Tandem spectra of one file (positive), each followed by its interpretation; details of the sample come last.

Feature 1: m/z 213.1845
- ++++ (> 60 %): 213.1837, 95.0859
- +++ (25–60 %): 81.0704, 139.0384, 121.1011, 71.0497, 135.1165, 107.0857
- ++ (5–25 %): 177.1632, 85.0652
Neutral losses: 2 H2O to 177.1632. By mass alone: 95.0859 C7H11+, 85.0652 C5H9O+, 81.0704 C6H9+, 71.0497 C4H7O+. It comes off at 44.4 min.

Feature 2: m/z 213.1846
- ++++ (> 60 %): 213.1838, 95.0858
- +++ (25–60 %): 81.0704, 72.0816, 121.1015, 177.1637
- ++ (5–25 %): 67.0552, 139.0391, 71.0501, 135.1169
Neutral losses: 2 H2O to 177.1637. By mass alone: 95.0858 C7H11+, 81.0704 C6H9+. It comes off at 44.6 min.

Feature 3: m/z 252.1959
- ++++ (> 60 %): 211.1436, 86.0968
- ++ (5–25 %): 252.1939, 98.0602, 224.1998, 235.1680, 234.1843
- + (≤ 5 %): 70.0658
Ion formula C15H26NO2+; adduct and structure open. Some main peaks are unassigned, so the spectrum may be mixed. It comes off at 44.5 min.

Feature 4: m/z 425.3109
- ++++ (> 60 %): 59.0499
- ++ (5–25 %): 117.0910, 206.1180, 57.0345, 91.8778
[M+H]+ of C21H44O8; best candidate, uncertain: PPG (7), CC(O)COC(C)COC(C)COC(C)COC(C)COC(C)COC(C)CO. Another ion of the same compound would help confirm this. Confidence 0.51. It comes off at 44.5 min.
Fragment ions: 59.0499 C3H7O+; 117.0910 C6H13O2+

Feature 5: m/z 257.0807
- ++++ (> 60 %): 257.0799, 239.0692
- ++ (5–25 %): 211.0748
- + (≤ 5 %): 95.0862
C15H13O4+; most likely C15H12O4 as [M+H]+. No structure assigned. Confidence 0.80. It comes off at 44.5 min.
Ranked candidates for C15H12O4 [M+H]+: Hydrangenol, O=C1OC(c2ccc(O)cc2)Cc2cccc(O)c21 (0.15); none of these (0.85)
Fragment ions: 211.0748 C14H11O2+ loss of CH2O2; 239.0692 C15H11O3+ loss of H2O; 257.0799 C15H13O4+ precursor

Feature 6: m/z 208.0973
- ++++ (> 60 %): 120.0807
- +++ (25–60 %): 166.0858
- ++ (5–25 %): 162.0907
[M+H]+ of C11H13NO3; best candidate, uncertain: N-acetylphenylalanine, CC(=O)NC(Cc1ccccc1)C(=O)O. Confidence 0.61. It comes off at 44.6 min.
Ranked candidates for C11H13NO3 [M+H]+: N-acetylphenylalanine, CC(=O)NC(Cc1ccccc1)C(=O)O (0.61); none of these (0.39)
Fragment ions: 120.0807 C8H10N+ loss of C3H4O3; 162.0907 C10H12NO+ loss of CH2O2; 166.0858 C9H12NO2+ loss of C2H2O

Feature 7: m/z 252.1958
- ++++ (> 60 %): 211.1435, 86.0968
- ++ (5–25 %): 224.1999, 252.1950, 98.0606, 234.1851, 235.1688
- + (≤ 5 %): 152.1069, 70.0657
Best ion formula, uncertain: C15H26NO2+. Some main peaks are unassigned, so the spectrum may be mixed. It comes off at 44.4 min.

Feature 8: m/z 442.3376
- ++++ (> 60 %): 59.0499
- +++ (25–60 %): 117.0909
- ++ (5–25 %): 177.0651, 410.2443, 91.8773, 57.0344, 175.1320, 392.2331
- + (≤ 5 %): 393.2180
Likely PPG (7), CC(O)COC(C)COC(C)COC(C)COC(C)COC(C)COC(C)CO (C21H44O8, [M+NH4]+). Class: Organooxygen compounds. A better scan would help confirm this. Confidence 0.81. It comes off at 44.4 min.
Ranked candidates for C21H44O8 [M+NH4]+: PPG (7), CC(O)COC(C)COC(C)COC(C)COC(C)COC(C)COC(C)CO (0.81); none of these (0.19)
Fragment ions: 57.0344 C3H5O+; 59.0499 C3H7O+; 117.0909 C6H13O2+; 175.1320 C9H19O3+

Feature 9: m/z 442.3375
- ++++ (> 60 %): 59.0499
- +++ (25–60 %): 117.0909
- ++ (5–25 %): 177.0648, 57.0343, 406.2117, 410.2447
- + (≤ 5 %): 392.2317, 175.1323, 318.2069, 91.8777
Likely PPG (7), CC(O)COC(C)COC(C)COC(C)COC(C)COC(C)COC(C)CO (C21H44O8, [M+NH4]+). A better scan would help confirm this. Confidence 0.81. It comes off at 44.7 min.
Ranked candidates for C21H44O8 [M+NH4]+: PPG (7), CC(O)COC(C)COC(C)COC(C)COC(C)COC(C)COC(C)CO (0.81); none of these (0.19)
Fragment ions: 57.0343 C3H5O+; 59.0499 C3H7O+; 117.0909 C6H13O2+; 175.1323 C9H19O3+

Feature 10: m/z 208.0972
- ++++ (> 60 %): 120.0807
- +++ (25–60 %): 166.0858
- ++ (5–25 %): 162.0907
[M+H]+ of C11H13NO3; best candidate, uncertain: N-acetylphenylalanine, CC(=O)NC(Cc1ccccc1)C(=O)O. Class: Carboxylic acids and derivatives. Confidence 0.61. It comes off at 44.7 min.
Ranked candidates for C11H13NO3 [M+H]+: N-acetylphenylalanine, CC(=O)NC(Cc1ccccc1)C(=O)O (0.61); none of these (0.39)
Fragment ions: 120.0807 C8H10N+ loss of C3H4O3; 162.0907 C10H12NO+ loss of CH2O2; 166.0858 C9H12NO2+ loss of C2H2O

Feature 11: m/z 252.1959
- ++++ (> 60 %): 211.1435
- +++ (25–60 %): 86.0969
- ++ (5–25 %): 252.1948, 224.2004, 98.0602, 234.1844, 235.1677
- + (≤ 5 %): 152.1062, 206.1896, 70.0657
Best ion formula, uncertain: C15H26NO2+. It comes off at 44.4 min.

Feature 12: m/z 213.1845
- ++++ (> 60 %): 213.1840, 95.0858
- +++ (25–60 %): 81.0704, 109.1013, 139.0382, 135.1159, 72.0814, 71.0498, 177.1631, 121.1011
Neutral losses: 2 H2O to 177.1631. By mass alone: 109.1013 C8H13+, 95.0858 C7H11+, 81.0704 C6H9+, 71.0498 C4H7O+. It comes off at 44.5 min.

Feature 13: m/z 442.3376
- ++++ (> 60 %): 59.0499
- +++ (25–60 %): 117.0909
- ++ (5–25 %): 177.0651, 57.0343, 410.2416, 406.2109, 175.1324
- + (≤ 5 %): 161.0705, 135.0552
Likely PPG (7), CC(O)COC(C)COC(C)COC(C)COC(C)COC(C)COC(C)CO (C21H44O8, [M+NH4]+). Class: Organooxygen compounds. A better scan would help confirm this. Confidence 0.81. It comes off at 44.7 min.
Ranked candidates for C21H44O8 [M+NH4]+: PPG (7), CC(O)COC(C)COC(C)COC(C)COC(C)COC(C)COC(C)CO (0.81); none of these (0.19)
Fragment ions: 57.0343 C3H5O+; 59.0499 C3H7O+; 117.0909 C6H13O2+; 175.1324 C9H19O3+

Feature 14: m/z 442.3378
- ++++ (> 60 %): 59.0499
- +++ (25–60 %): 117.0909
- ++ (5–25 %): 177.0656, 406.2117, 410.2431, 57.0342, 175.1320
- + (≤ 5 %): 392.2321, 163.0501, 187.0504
Likely PPG (7), CC(O)COC(C)COC(C)COC(C)COC(C)COC(C)COC(C)CO (C21H44O8, [M+NH4]+). Confidence 0.85. It comes off at 44.7 min.
Ranked candidates for C21H44O8 [M+NH4]+: PPG (7), CC(O)COC(C)COC(C)COC(C)COC(C)COC(C)COC(C)CO (0.85); none of these (0.15)
Fragment ions: 57.0342 C3H5O+; 59.0499 C3H7O+; 117.0909 C6H13O2+; 175.1320 C9H19O3+

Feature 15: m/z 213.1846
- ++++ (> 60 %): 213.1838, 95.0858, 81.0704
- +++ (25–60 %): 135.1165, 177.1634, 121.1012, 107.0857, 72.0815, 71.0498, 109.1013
Neutral losses: 2 H2O to 177.1634. By mass alone: 109.1013 C8H13+, 95.0858 C7H11+, 81.0704 C6H9+, 71.0498 C4H7O+. It comes off at 44.7 min.

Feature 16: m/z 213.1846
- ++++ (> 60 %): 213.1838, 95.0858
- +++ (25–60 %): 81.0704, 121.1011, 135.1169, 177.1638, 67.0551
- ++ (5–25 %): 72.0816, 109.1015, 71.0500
Neutral losses: 2 H2O to 177.1638. By mass alone: 109.1015 C8H13+, 95.0858 C7H11+, 81.0704 C6H9+, 71.0500 C4H7O+. It comes off at 44.7 min.

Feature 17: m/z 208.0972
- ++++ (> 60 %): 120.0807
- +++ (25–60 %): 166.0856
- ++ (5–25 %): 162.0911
[M+H]+ of C11H13NO3; best candidate, uncertain: N-acetylphenylalanine, CC(=O)NC(Cc1ccccc1)C(=O)O. Class: Carboxylic acids and derivatives. Confidence 0.61. It comes off at 44.5 min.
Ranked candidates for C11H13NO3 [M+H]+: N-acetylphenylalanine, CC(=O)NC(Cc1ccccc1)C(=O)O (0.61); none of these (0.39)
Fragment ions: 120.0807 C8H10N+ loss of C3H4O3; 162.0911 C10H12NO+ loss of CH2O2; 166.0856 C9H12NO2+ loss of C2H2O

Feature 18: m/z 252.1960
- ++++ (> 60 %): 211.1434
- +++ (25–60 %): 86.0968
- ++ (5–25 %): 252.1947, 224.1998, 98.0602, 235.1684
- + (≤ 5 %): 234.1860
Ion formula C15H26NO2+; adduct and structure open. Some main peaks are unassigned, so the spectrum may be mixed. It comes off at 44.5 min.

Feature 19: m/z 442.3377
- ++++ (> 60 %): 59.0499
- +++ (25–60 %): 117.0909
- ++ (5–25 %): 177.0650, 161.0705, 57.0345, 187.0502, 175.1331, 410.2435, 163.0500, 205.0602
Likely PPG (7), CC(O)COC(C)COC(C)COC(C)COC(C)COC(C)COC(C)CO (C21H44O8, [M+NH4]+). Confidence 0.86. It comes off at 44.5 min.
Ranked candidates for C21H44O8 [M+NH4]+: PPG (7), CC(O)COC(C)COC(C)COC(C)COC(C)COC(C)COC(C)CO (0.86); none of these (0.14)
Fragment ions: 59.0499 C3H7O+; 117.0909 C6H13O2+; 175.1331 C9H19O3+

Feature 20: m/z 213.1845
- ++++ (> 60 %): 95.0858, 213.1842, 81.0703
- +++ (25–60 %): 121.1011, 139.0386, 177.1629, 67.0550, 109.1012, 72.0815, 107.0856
Neutral losses: 2 H2O to 177.1629. By mass alone: 109.1012 C8H13+, 95.0858 C7H11+, 81.0703 C6H9+, 67.0550 C5H7+. It comes off at 44.4 min.

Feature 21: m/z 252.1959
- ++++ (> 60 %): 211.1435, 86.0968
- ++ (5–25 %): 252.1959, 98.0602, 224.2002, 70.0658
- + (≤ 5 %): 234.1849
Ion formula C15H26NO2+; adduct and structure open. Some main peaks are unassigned, so the spectrum may be mixed. It comes off at 44.5 min.

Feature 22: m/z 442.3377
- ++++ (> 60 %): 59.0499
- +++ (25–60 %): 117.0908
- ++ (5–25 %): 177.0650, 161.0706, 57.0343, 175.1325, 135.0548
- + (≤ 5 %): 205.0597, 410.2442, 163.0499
Likely PPG (7), CC(O)COC(C)COC(C)COC(C)COC(C)COC(C)COC(C)CO (C21H44O8, [M+NH4]+). Confidence 0.87. It comes off at 44.5 min.
Ranked candidates for C21H44O8 [M+NH4]+: PPG (7), CC(O)COC(C)COC(C)COC(C)COC(C)COC(C)COC(C)CO (0.87); none of these (0.13)
Fragment ions: 57.0343 C3H5O+; 59.0499 C3H7O+; 117.0908 C6H13O2+; 175.1325 C9H19O3+

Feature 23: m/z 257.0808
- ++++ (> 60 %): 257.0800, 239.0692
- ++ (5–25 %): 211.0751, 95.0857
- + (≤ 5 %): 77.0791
C15H13O4+; most likely C15H12O4 as [M+H]+. No structure assigned. Confidence 0.80. It comes off at 44.4 min.
Ranked candidates for C15H12O4 [M+H]+: Hydrangenol, O=C1OC(c2ccc(O)cc2)Cc2cccc(O)c21 (0.15); none of these (0.85)
Fragment ions: 211.0751 C14H11O2+ loss of CH2O2; 239.0692 C15H11O3+ loss of H2O; 257.0800 C15H13O4+ precursor

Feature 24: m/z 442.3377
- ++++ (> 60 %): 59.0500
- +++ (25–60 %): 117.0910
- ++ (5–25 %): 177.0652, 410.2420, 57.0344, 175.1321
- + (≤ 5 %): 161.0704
Likely PPG (7), CC(O)COC(C)COC(C)COC(C)COC(C)COC(C)COC(C)CO (C21H44O8, [M+NH4]+). Confidence 0.85. It comes off at 44.4 min.
Ranked candidates for C21H44O8 [M+NH4]+: PPG (7), CC(O)COC(C)COC(C)COC(C)COC(C)COC(C)COC(C)CO (0.85); none of these (0.15)
Fragment ions: 57.0344 C3H5O+; 59.0500 C3H7O+; 117.0910 C6H13O2+; 175.1321 C9H19O3+

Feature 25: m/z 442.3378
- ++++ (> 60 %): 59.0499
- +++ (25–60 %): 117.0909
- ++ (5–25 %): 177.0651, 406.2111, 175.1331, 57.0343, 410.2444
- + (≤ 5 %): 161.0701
Likely PPG (7), CC(O)COC(C)COC(C)COC(C)COC(C)COC(C)COC(C)CO (C21H44O8, [M+NH4]+). Confidence 0.85. It comes off at 44.6 min.
Ranked candidates for C21H44O8 [M+NH4]+: PPG (7), CC(O)COC(C)COC(C)COC(C)COC(C)COC(C)COC(C)CO (0.85); none of these (0.15)
Fragment ions: 57.0343 C3H5O+; 59.0499 C3H7O+; 117.0909 C6H13O2+; 175.1331 C9H19O3+

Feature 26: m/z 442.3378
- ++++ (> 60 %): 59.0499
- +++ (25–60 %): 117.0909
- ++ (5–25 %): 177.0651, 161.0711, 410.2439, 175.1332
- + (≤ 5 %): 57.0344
Likely PPG (7), CC(O)COC(C)COC(C)COC(C)COC(C)COC(C)COC(C)CO (C21H44O8, [M+NH4]+). A better scan would help confirm this. Confidence 0.81. It comes off at 44.5 min.
Ranked candidates for C21H44O8 [M+NH4]+: PPG (7), CC(O)COC(C)COC(C)COC(C)COC(C)COC(C)COC(C)CO (0.81); none of these (0.19)
Fragment ions: 57.0344 C3H5O+; 59.0499 C3H7O+; 117.0909 C6H13O2+; 175.1332 C9H19O3+

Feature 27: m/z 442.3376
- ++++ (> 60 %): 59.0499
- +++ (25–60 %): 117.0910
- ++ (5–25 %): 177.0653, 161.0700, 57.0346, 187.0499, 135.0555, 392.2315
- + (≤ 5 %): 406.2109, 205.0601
Likely PPG (7), CC(O)COC(C)COC(C)COC(C)COC(C)COC(C)COC(C)CO (C21H44O8, [M+NH4]+). Confidence 0.86. It comes off at 44.5 min.
Ranked candidates for C21H44O8 [M+NH4]+: PPG (7), CC(O)COC(C)COC(C)COC(C)COC(C)COC(C)COC(C)CO (0.86); none of these (0.14)
Fragment ions: 59.0499 C3H7O+; 117.0910 C6H13O2+

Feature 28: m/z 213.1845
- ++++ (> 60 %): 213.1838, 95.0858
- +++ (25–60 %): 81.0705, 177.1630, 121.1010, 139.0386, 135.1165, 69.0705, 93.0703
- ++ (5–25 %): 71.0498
Neutral losses: 2 H2O to 177.1630. By mass alone: 95.0858 C7H11+, 81.0705 C6H9+, 71.0498 C4H7O+, 69.0705 C5H9+. It comes off at 44.5 min.

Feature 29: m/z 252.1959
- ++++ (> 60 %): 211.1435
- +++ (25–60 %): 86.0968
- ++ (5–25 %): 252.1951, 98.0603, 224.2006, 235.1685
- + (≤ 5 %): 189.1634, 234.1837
Ion formula C15H26NO2+; adduct and structure open. It comes off at 44.4 min.

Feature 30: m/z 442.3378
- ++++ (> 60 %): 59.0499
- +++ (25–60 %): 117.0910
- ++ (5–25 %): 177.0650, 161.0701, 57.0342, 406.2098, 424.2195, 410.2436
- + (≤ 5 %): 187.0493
Likely PPG (7), CC(O)COC(C)COC(C)COC(C)COC(C)COC(C)COC(C)CO (C21H44O8, [M+NH4]+). Class: Organooxygen compounds. Confidence 0.86. It comes off at 44.6 min.
Ranked candidates for C21H44O8 [M+NH4]+: PPG (7), CC(O)COC(C)COC(C)COC(C)COC(C)COC(C)COC(C)CO (0.86); none of these (0.14)
Fragment ions: 57.0342 C3H5O+; 59.0499 C3H7O+; 117.0910 C6H13O2+

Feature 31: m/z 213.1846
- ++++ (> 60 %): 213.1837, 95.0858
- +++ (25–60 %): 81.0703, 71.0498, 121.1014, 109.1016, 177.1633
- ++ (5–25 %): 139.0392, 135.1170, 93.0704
Neutral losses: 2 H2O to 177.1633. By mass alone: 109.1016 C8H13+, 95.0858 C7H11+, 81.0703 C6H9+, 71.0498 C4H7O+. It comes off at 44.5 min.

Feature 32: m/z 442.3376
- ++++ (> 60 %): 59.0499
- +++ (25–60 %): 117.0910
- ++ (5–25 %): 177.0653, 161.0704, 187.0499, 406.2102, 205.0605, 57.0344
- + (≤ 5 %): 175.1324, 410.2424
Likely PPG (7), CC(O)COC(C)COC(C)COC(C)COC(C)COC(C)COC(C)CO (C21H44O8, [M+NH4]+). Confidence 0.87. It comes off at 44.6 min.
Ranked candidates for C21H44O8 [M+NH4]+: PPG (7), CC(O)COC(C)COC(C)COC(C)COC(C)COC(C)COC(C)CO (0.87); none of these (0.13)
Fragment ions: 57.0344 C3H5O+; 59.0499 C3H7O+; 117.0910 C6H13O2+; 175.1324 C9H19O3+

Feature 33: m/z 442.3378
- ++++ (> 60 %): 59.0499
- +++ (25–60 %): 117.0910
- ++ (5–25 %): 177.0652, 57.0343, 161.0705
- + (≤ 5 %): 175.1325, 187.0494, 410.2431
Likely PPG (7), CC(O)COC(C)COC(C)COC(C)COC(C)COC(C)COC(C)CO (C21H44O8, [M+NH4]+). A better scan would help confirm this. Confidence 0.81. It comes off at 44.4 min.
Ranked candidates for C21H44O8 [M+NH4]+: PPG (7), CC(O)COC(C)COC(C)COC(C)COC(C)COC(C)COC(C)CO (0.81); none of these (0.19)
Fragment ions: 57.0343 C3H5O+; 59.0499 C3H7O+; 117.0910 C6H13O2+; 175.1325 C9H19O3+

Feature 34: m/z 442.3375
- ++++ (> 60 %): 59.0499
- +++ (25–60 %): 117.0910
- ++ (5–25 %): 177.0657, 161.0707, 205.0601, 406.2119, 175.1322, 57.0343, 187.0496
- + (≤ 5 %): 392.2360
Likely PPG (7), CC(O)COC(C)COC(C)COC(C)COC(C)COC(C)COC(C)CO (C21H44O8, [M+NH4]+). Class: Organooxygen compounds. Confidence 0.86. It comes off at 44.6 min.
Ranked candidates for C21H44O8 [M+NH4]+: PPG (7), CC(O)COC(C)COC(C)COC(C)COC(C)COC(C)COC(C)CO (0.86); none of these (0.14)
Fragment ions: 57.0343 C3H5O+; 59.0499 C3H7O+; 117.0910 C6H13O2+; 175.1322 C9H19O3+

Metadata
Source: Streptomyces coelicolor
MS platform: Diones UltiMate 3000
Preparation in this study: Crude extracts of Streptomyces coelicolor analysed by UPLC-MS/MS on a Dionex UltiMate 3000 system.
Dataset: Streptomyces data August 2019
